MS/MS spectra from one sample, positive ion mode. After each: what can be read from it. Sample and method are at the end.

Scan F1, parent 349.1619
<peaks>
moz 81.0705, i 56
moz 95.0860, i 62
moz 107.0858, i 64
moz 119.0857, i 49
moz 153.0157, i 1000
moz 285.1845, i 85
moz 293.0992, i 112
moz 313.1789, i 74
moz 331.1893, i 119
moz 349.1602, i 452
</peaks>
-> Likely formula C17H26O6 ([M+Na]+, ion C17H26NaO6+). tR 527 s.
Peak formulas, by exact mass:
- 349.1602: precursor
- 293.0992: C13H18NaO6+
- 153.0157: C5H6NaO4+
- 119.0857: C9H11+
- 107.0858: C8H11+
- 95.0860: C7H11+
- 81.0705: C6H9+

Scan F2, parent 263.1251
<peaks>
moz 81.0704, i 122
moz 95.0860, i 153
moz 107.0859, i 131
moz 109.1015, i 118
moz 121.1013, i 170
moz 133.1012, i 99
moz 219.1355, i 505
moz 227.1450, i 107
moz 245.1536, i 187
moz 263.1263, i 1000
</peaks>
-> Ion formula probably C13H20NaO4+. tR 524 s.
Peak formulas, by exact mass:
- 263.1263: precursor
- 219.1355: C12H20NaO2+
- 109.1015: C8H13+
- 107.0859: C8H11+
- 95.0860: C7H11+
- 81.0704: C6H9+

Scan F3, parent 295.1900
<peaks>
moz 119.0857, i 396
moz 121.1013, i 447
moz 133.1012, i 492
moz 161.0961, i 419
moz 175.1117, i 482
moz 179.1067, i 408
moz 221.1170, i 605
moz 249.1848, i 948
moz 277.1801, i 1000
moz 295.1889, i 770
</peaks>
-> Losses from the precursor: H2O to 277.1801, CH2O2 to 249.1848. By mass alone: 161.0961 C11H13O+, 119.0857 C9H11+. No confident formula. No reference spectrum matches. tR 522 s.

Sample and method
Source given for the study: environmental samples
MS platform: Q Exactive
This injection: dose: 10 ng; storage ph: 7; setting: coastal seawater pier; treatment: xenobiotic mix spike; time: 20 h; material: seawater extracted on PPL resin
Project: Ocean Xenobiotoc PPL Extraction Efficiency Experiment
